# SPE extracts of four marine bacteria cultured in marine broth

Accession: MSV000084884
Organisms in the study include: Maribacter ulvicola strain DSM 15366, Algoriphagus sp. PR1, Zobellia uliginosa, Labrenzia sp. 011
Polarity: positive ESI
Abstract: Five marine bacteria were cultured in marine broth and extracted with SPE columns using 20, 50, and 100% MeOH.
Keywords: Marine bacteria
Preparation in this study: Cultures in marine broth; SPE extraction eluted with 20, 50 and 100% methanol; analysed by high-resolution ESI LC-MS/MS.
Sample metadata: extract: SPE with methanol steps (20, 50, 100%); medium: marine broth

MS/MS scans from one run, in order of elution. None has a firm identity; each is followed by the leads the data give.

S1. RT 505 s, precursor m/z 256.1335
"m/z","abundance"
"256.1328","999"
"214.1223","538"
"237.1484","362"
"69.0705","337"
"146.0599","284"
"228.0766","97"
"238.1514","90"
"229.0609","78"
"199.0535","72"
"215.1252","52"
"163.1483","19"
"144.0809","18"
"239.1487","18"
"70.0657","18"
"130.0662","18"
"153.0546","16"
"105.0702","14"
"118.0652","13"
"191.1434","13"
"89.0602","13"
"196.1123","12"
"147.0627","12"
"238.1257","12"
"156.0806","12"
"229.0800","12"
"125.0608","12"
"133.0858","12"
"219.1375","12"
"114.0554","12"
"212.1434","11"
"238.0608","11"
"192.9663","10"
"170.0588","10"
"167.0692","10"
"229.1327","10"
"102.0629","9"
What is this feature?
C16H18NO2+; most likely C16H17NO2 as [M+H]+. No structure assigned.
Peaks: 69.0705 C5H9+ loss of C11H9NO2; 146.0599 C9H8NO+ loss of C7H10O; 214.1223 C14H16NO+ loss of C2H2O; 256.1328 C16H18NO2+ precursor

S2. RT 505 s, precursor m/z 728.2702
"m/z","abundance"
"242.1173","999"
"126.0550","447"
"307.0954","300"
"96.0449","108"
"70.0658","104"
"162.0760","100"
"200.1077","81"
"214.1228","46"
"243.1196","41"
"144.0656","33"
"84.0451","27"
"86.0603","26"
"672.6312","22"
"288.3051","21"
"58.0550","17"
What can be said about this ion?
Small ions: 96.0449 C5H6NO+, 70.0658 C4H8N+. Ranked ion formulas (unconfirmed): C40H42NO12+ (87% of fragment height).

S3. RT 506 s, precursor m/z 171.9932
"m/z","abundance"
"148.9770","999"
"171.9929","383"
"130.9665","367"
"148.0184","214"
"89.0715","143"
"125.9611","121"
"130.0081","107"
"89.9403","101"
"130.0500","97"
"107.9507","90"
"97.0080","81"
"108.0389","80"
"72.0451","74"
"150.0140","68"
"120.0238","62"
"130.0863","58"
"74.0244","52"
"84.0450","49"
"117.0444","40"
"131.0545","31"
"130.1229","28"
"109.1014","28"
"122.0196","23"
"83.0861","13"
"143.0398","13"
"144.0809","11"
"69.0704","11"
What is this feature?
Reads as iron adduct ion (FeC4H8N2O2+).

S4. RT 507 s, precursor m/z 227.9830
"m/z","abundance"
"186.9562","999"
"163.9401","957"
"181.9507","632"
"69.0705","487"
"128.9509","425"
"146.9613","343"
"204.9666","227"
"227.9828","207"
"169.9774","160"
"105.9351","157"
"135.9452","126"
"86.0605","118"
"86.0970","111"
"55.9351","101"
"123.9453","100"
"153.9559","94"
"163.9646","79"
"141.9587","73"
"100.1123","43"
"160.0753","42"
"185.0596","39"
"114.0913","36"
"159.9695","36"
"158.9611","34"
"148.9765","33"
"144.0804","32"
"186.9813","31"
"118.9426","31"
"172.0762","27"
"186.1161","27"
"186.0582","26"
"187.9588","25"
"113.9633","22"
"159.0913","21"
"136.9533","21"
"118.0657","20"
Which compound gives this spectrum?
Reads as inorganic or metal-containing ion.

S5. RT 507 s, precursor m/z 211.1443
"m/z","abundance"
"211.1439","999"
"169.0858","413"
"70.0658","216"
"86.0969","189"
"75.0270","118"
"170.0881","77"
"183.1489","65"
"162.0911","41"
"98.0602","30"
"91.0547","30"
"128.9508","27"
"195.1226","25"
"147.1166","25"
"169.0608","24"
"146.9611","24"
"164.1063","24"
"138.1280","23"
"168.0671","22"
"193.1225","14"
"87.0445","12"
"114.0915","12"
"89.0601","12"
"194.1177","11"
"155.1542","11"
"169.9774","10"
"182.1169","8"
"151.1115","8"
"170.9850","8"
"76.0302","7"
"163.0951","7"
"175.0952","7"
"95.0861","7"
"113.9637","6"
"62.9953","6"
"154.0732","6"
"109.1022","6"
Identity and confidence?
Ion formula C11H19N2O2+; adduct and structure open.

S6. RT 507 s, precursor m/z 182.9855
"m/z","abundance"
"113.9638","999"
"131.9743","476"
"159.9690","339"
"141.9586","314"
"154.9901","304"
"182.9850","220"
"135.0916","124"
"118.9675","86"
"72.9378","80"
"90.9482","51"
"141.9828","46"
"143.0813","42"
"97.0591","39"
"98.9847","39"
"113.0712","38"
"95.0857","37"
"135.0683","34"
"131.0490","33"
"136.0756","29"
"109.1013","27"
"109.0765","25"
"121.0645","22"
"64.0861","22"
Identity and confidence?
Reads as inorganic or metal-containing ion.

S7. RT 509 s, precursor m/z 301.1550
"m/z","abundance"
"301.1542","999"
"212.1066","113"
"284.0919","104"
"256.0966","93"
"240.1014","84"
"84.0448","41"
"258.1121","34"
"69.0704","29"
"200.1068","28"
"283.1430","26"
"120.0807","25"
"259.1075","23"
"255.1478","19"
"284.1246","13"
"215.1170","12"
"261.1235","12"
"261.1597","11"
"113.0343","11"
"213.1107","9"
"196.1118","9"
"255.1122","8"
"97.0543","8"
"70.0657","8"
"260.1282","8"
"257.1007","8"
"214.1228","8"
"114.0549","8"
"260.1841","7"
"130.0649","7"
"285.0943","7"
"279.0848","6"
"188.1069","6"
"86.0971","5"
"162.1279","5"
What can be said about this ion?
C17H21N2O3+; most likely C17H20N2O3 as [M+H]+. No structure assigned.
Peaks: 69.0704 C5H9+; 70.0657 C4H8N+; 84.0448 C4H6NO+; 86.0971 C5H12N+; 113.0343 C4H5N2O2+ loss of C13H16O; 114.0549 C5H8NO2+ loss of C12H13NO; 120.0807 C8H10N+ loss of C9H11NO3; 130.0649 C9H8N+ loss of C8H13NO3; 162.1279 C11H16N+ loss of C6H5NO3; 188.1069 C12H14NO+ loss of C5H7NO2; 196.1118 C14H14N+ loss of C3H7NO3; 200.1068 C13H14NO+ loss of C4H7NO2; 212.1066 C14H14NO+ loss of C3H7NO2; 214.1228 C14H16NO+ loss of C3H5NO2; 215.1170 C13H15N2O+ loss of C4H6O2; 240.1014 C15H14NO2+ loss of C2H7NO; 255.1122 C15H15N2O2+ loss of C2H6O; 255.1478 C16H19N2O+ loss of CH2O2; 256.0966 C15H14NO3+ loss of C2H7N; 258.1121 C15H16NO3+ loss of C2H5N; 259.1075 C14H15N2O3+ loss of C3H6; 260.1282 C15H18NO3+ loss of C2H3N; 261.1235 C14H17N2O3+ loss of C3H4; 283.1430 C17H19N2O2+ loss of H2O; 301.1542 C17H21N2O3+ precursor

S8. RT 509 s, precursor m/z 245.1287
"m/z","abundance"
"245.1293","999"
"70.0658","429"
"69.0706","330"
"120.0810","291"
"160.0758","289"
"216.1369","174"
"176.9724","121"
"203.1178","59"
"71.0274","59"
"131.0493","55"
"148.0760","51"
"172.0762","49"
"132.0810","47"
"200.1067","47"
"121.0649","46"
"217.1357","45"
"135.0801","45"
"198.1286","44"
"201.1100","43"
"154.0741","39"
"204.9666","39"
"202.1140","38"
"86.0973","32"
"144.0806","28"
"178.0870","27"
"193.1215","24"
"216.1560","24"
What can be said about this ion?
Likely cyclo(L-Phe-D-Pro), O=C1NC(Cc2ccccc2)C(=O)N2CCCC12 or a close isomer (C14H16N2O2, [M+H]+).
Possible structures for C14H16N2O2 [M+H]+ (probability): cyclo(L-Phe-D-Pro), O=C1NC(Cc2ccccc2)C(=O)N2CCCC12 (0.75); O=C1NC(=O)N2CCCC2C1Cc1ccccc1 (0.03); other (0.22)
Peaks: 69.0706 C5H9+ loss of C9H8N2O2; 70.0658 C4H8N+ loss of C10H9NO2; 86.0973 C5H12N+ loss of C9H5NO2; 120.0810 C8H10N+ loss of C6H7NO2; 121.0649 C8H9O+ loss of C6H8N2O; 131.0493 C9H7O+ loss of C5H10N2O; 132.0810 C9H10N+ loss of C5H7NO2; 135.0801 C9H11O+ loss of C5H6N2O; 144.0806 C10H10N+ loss of C4H7NO2; 148.0760 C9H10NO+ loss of C5H7NO; 160.0758 C10H10NO+ loss of C4H7NO; 172.0762 C11H10NO+ loss of C3H7NO; 178.0870 C10H12NO2+ loss of C4H5N; 200.1067 C13H14NO+ loss of CH3NO; 203.1178 C12H15N2O+ loss of C2H2O; 245.1293 C14H17N2O2+ precursor

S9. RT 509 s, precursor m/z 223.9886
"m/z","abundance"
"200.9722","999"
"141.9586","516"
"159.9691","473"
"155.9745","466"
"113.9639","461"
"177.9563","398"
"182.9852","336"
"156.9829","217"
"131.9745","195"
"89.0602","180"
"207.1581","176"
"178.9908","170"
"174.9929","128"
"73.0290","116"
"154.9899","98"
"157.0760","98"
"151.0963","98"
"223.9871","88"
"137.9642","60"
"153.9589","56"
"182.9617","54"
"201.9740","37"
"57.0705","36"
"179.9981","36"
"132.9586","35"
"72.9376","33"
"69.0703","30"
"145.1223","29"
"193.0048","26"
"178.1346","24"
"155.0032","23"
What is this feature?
Reads as inorganic or metal-containing ion.

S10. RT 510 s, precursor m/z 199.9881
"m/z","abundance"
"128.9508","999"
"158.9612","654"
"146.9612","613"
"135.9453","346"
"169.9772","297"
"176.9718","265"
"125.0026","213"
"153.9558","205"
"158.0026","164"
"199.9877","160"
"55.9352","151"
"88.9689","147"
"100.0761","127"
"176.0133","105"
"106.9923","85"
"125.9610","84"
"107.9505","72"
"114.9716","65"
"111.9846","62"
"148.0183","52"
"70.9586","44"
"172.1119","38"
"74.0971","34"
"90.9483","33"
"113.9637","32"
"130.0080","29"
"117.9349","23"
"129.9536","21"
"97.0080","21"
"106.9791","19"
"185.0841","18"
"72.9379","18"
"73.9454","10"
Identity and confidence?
Reads as inorganic or metal-containing ion.

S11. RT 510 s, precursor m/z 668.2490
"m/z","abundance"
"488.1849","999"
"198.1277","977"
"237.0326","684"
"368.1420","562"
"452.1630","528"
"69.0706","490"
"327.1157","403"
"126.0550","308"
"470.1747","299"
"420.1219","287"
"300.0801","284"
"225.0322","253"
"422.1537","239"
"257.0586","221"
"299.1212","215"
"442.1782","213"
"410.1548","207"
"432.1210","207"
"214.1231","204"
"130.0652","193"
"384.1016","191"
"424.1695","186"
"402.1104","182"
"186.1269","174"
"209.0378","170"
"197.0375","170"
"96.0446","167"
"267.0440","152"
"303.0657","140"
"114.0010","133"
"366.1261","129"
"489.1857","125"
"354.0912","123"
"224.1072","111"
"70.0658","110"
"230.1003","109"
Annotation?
Mass differences fit C6H12O6 to 488.1849. Small ions: 130.0652 C9H8N+, 96.0446 C5H6NO+, 70.0658 C4H8N+, 69.0706 C5H9+. Often a marker: 130.0652 (indole methylene); isomers are possible. Ranked ion formulas (unconfirmed): C38H38NO10+ (96% of fragment height).

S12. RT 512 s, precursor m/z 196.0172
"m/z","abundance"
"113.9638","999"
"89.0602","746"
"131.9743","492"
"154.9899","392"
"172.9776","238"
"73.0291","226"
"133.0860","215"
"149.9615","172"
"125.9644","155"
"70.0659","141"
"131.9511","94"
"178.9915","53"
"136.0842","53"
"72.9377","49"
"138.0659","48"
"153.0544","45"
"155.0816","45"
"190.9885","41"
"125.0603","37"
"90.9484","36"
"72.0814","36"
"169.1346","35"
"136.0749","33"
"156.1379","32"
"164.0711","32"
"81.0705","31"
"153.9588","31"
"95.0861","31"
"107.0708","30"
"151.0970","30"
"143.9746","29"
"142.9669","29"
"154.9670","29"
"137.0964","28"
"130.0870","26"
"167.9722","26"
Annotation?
Reads as iron adduct ion (FeC6H10N3O+).

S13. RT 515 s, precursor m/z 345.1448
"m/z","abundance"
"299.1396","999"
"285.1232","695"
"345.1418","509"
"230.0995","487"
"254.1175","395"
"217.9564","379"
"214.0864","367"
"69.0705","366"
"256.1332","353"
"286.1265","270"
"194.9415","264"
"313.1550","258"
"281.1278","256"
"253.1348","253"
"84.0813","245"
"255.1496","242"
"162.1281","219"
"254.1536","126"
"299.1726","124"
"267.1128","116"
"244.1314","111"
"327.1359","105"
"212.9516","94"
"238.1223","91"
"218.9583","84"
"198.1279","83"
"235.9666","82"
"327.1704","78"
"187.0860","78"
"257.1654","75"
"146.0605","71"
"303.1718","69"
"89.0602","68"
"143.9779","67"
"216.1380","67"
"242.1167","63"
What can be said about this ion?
Mass differences fit CH2O2 to 299.1396, C2H4O2 to 285.1232, CH2O2 + H2O to 281.1278. Small ions: 162.1281 C11H16N+, 89.0602 C4H9O2+, 84.0813 C5H10N+, 69.0705 C5H9+. Often a marker: 84.0813 (lysine or pipecolate immonium); isomers are possible.

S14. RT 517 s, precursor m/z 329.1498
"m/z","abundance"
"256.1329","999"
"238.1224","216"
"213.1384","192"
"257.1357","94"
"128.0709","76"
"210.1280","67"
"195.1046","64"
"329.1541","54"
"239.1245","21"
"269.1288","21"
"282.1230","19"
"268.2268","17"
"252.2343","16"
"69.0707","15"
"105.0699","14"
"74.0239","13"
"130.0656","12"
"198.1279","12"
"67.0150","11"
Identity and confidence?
C18H21N2O4+; most likely C18H20N2O4 as [M+H]+. No structure assigned.
Peaks: 128.0709 C6H10NO2+; 210.1280 C15H16N+ loss of C3H5NO4; 213.1384 C14H17N2+ loss of C4H4O4; 238.1224 C16H16NO+ loss of C2H5NO3; 256.1329 C16H18NO2+ loss of C2H3NO2

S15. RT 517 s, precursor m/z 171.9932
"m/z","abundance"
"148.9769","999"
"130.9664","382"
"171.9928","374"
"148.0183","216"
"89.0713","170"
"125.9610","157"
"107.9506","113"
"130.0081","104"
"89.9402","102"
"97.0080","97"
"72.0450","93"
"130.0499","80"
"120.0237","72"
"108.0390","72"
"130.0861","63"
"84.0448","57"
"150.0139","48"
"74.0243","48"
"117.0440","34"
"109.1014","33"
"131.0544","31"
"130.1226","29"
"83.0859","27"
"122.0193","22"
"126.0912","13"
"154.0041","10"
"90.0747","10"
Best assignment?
Reads as iron adduct ion (FeC4H8N2O2+).

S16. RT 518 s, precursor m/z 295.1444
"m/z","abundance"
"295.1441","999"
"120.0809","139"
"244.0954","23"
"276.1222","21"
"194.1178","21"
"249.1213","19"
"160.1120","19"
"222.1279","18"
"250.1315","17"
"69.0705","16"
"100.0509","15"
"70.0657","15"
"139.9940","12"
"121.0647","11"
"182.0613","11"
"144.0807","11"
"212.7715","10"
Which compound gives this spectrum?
C18H19N2O2+; most likely C18H18N2O2 as [M+H]+. No structure assigned.
Peaks: 69.0705 C5H9+; 70.0657 C4H8N+; 120.0809 C8H10N+ loss of C10H9NO2; 121.0647 C8H9O+ loss of C10H10N2O; 144.0807 C10H10N+ loss of C8H9NO2; 160.1120 C11H14N+ loss of C7H5NO2; 222.1279 C16H16N+ loss of C2H3NO2; 295.1441 C18H19N2O2+ precursor
